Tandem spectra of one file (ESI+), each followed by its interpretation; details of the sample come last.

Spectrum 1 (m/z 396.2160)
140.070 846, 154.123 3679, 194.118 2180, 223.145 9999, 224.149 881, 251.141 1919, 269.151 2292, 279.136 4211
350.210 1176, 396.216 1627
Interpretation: Neutral losses: CH2O2 to 350.210. Ion C19H30N3O6+, likely [M+H]+ of C19H29N3O6; structure open. (p = 0.75). tR 180 s.

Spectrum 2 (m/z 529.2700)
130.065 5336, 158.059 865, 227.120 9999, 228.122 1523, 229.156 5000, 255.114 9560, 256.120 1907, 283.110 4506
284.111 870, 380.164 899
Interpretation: Ion formula probably C27H37N4O7+. This ion alone may not settle the call. (p = 0.69). tR 181 s.

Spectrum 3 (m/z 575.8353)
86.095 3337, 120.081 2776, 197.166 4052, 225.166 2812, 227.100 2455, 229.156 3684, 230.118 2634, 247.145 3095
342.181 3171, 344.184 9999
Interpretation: By mass alone: 120.081 C8H10N+, 86.095 C5H12N+. tR 183 s.

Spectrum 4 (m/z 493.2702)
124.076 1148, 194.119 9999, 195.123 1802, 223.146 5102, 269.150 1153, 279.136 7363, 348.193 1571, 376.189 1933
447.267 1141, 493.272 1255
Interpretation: Neutral losses: CH2O2 to 447.267. Ion C24H37N4O7+, likely [M+H]+ of C24H36N4O7; structure open. (p = 0.87). tR 184 s.

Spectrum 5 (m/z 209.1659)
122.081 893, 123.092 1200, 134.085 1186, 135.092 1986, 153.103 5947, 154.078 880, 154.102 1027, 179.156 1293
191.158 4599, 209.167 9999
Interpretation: Neutral losses: CH2O to 179.156, C4H8 to 153.103. By mass alone: 123.092 C7H11N2+. tR 184 s.

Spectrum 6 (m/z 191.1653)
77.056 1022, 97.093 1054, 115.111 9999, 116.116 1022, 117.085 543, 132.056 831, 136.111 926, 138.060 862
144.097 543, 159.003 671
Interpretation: Ion C10H23O3+, likely [M+H]+ of C10H22O3; structure open. This scan alone may not settle the call. (p = 0.89). tR 185 s.
Chance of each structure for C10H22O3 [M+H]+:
1-(1-butoxypropan-2-yloxy)propan-2-ol, CCCCOCC(C)OCC(C)O 13%
other 87%

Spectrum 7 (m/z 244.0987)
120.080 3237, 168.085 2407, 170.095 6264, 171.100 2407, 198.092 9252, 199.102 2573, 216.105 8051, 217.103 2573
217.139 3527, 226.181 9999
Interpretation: Neutral losses: CH2O2 to 198.092. Ion formula probably C14H14NO3+. This scan alone may not settle the call. tR 187 s.

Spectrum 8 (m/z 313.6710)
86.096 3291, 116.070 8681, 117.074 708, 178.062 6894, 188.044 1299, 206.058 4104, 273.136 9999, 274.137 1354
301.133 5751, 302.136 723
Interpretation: By mass alone: 86.096 C5H12N+. tR 188 s.

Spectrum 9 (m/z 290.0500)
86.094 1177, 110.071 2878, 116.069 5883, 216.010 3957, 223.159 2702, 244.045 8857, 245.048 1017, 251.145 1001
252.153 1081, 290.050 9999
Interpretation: Neutral losses: CH2O2 to 244.045. The ion is C14H12NO4S+. This scan alone may not settle the call. tR 189 s.

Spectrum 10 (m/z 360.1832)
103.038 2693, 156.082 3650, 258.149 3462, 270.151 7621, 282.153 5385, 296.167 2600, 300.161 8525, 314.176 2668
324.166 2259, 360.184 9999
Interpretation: Neutral losses: CH2O2 to 314.176, C2H4O2 to 300.161, CH2O2 + H2O to 296.167. By mass alone: 103.038 C4H7O3+. Candidate ion formulas, none certain: C17H30NO5S+ (score 0.51, explains 91%). If right, neutral C17H29NO5S, [M+H]+. tR 191 s.

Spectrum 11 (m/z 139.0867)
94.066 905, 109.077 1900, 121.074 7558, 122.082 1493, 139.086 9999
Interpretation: Main product ions: 109.077 C6H9N2+, 94.066 C6H8N+. Ion C7H11N2O+, likely [M+H]+ of C7H10N2O; structure open. tR 194 s.

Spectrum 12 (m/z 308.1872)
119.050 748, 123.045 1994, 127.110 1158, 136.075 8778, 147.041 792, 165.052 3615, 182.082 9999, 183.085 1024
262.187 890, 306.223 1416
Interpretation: [M+H]+ of C17H25NO4; a weak lead is Tyr-C8:0, CCCCCCCC(=O)NC(Cc1ccc(O)cc1)C(=O)O or something close to it. This scan alone may not settle the call. (p = 0.70). tR 194 s.
Chance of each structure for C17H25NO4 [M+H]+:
Tyr-C8:0, CCCCCCCC(=O)NC(Cc1ccc(O)cc1)C(=O)O 38%
other 62%

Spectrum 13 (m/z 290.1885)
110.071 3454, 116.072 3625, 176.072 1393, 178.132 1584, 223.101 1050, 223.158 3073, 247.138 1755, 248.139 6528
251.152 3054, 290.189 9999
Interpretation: Neutral losses: C3H6 to 248.139. tR 196 s.

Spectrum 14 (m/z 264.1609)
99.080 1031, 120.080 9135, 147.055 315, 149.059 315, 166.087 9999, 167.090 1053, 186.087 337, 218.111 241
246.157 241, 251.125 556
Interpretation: Fragment formulas: 166.087 C9H12NO2+, 120.080 C8H10N+. Tentatively Phe-C6:0, CCCCCC(=O)NC(Cc1ccccc1)C(=O)O (C15H21NO3, [M+H]+). (p = 0.64). tR 197 s.
Chance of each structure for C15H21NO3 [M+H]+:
Phe-C6:0, CCCCCC(=O)NC(Cc1ccccc1)C(=O)O 64%
2-(4-methylpentanoylamino)-3-phenylpropanoic acid, CC(C)CCC(=O)NC(Cc1ccccc1)C(=O)O 7%
other 29%

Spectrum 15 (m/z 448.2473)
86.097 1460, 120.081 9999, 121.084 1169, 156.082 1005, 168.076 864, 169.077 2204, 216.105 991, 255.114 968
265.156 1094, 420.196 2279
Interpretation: By mass alone: 120.081 C8H10N+, 86.097 C5H12N+. Candidate ion formulas, none certain: C20H38N3O6S+ (score 0.21, explains 93%). tR 197 s.

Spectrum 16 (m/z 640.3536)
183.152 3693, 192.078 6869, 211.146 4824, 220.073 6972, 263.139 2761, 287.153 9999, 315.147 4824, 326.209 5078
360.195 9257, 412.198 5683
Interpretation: Not annotated. tR 197 s.

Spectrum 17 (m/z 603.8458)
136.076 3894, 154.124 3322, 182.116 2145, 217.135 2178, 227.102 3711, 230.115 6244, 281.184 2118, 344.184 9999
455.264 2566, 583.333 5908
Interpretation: By mass alone: 154.124 C9H16NO+. tR 202 s.

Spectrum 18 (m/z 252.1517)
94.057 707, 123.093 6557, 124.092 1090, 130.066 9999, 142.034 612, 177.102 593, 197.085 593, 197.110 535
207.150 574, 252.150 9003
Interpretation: Ion C16H18N3+, likely [M+H]+ of C16H17N3; structure open. This scan alone may not settle the call. (p = 0.72). tR 202 s.

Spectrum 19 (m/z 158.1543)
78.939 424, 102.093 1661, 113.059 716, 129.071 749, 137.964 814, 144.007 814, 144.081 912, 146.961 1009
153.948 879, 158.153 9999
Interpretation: Ion formula probably C9H20NO+. tR 203 s.

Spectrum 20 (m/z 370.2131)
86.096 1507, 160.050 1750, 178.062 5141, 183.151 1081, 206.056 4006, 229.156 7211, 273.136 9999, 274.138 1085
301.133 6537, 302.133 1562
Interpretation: Ion formula probably C21H28N3O3+. This ion alone may not settle the call. (p = 0.60). tR 203 s.

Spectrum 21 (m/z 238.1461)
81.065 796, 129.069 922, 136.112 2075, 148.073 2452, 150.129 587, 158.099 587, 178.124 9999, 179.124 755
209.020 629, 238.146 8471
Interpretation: Neutral losses: C2H4O2 to 178.124. Ion C13H20NO3+, likely [M+H]+ of C13H19NO3; structure open. This scan alone may not settle the call. (p = 0.81). tR 206 s.

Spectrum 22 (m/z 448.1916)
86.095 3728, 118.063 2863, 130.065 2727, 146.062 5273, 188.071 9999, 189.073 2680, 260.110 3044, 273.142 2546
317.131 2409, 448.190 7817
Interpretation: By mass alone: 86.095 C5H12N+. Candidate ion formulas, none certain: C22H30N3O5S+ (score 0.45, explains 92%). tR 208 s.

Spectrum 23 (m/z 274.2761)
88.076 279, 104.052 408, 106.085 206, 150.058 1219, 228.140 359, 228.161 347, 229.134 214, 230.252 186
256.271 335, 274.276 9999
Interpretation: Ion formula probably C16H36NO2+. tR 209 s.

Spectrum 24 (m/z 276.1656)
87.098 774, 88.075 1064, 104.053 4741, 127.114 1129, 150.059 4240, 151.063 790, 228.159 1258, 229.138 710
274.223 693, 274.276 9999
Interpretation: The ion is C13H26NO3S+. This scan alone may not settle the call. (p = 0.96). tR 209 s.

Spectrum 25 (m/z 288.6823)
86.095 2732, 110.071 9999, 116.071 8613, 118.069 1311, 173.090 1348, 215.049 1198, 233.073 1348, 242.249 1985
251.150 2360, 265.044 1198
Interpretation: By mass alone: 86.095 C5H12N+. tR 210 s.

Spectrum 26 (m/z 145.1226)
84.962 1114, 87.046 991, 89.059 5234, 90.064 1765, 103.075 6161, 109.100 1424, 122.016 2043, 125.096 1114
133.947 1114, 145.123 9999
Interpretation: Neutral losses: C3H6 to 103.075. Fragment formulas: 109.100 C8H13+, 103.075 C5H11O2+. Ion C8H17O2+, likely [M+H]+ of C8H16O2; structure open. tR 211 s.

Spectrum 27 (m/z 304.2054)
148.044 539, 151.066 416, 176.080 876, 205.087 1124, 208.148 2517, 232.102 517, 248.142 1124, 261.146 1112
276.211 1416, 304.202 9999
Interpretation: Neutral losses: CO to 276.211, C4H8 to 248.142. Ion formula probably C17H26N3O2+. This scan alone may not settle the call. tR 211 s.

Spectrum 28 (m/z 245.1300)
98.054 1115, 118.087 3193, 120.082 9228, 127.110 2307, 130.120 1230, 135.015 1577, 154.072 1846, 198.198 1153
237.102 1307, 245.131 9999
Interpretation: The ion is C14H17N2O2+. This scan alone may not settle the call. tR 212 s.

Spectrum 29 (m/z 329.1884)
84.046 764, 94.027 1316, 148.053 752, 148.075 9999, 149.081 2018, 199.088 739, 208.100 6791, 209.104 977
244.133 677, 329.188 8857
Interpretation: Fragments: 199.088 C12H11N2O+, 148.075 C9H10NO+, 94.027 C5H4NO+, 84.046 C4H6NO+. Ion formula probably C19H25N2O3+. (p = 0.67). tR 213 s.

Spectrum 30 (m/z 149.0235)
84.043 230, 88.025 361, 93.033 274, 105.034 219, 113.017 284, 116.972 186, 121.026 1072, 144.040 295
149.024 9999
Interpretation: Neutral losses: CO2 to 105.034. Fragments: 105.034 C7H5O+, 93.033 C6H5O+. The ion is C8H5O3+. tR 217 s.

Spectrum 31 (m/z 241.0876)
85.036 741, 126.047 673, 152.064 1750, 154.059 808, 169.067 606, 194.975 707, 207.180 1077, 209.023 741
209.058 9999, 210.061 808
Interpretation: Ion C15H13O3+, likely [M+H]+ of C15H12O3; structure open. This scan alone may not settle the call. (p = 0.85). tR 221 s.
Chance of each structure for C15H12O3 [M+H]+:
Methyl 2-benzoylbenzoate, COC(=O)c1ccccc1C(=O)c1ccccc1 31%
methyl 2H-benzo[f]isochromene-7-carboxylate, COC(=O)c1cccc2c3c(ccc12)=COCC=3 7%
other 62%

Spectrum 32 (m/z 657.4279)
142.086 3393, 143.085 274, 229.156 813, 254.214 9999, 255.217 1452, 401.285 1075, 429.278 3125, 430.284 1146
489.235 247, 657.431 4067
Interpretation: Main product ions: 254.214 C15H28NO2+, 142.086 C7H12NO2+. Ion formula probably C36H57N4O7+. (p = 0.57). tR 227 s.

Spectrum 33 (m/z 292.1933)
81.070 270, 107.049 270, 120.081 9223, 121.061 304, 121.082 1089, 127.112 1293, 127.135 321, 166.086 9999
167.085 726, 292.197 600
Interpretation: Assigned ions: 166.086 C9H12NO2+, 127.112 C8H15O+, 120.081 C8H10N+. Tentatively Phe-C8:0, CCCCCCCC(=O)NC(Cc1ccccc1)C(=O)O (C17H25NO3, [M+H]+). (p = 0.69). tR 230 s.
Chance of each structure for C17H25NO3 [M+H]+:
Phe-C8:0, CCCCCCCC(=O)NC(Cc1ccccc1)C(=O)O 69%
other 31%

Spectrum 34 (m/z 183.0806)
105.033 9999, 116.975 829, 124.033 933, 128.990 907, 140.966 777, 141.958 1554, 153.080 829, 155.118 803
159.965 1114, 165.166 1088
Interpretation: Neutral losses: C6H6 to 105.033. Tentatively Benzophenone, O=C(c1ccccc1)c1ccccc1 (C13H10O, [M+H]+). (p = 0.57). tR 232 s.
Chance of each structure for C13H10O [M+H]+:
Benzophenone, O=C(c1ccccc1)c1ccccc1 57%
Atractylodin, CC=CC#CC#CC=Cc1ccco1 5%
other 38%

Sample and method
Source: Escherichia coli
MS platform: maXis 4G
Sample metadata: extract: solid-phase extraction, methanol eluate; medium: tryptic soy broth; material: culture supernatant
Study: AMG Bloom Attack
Accession: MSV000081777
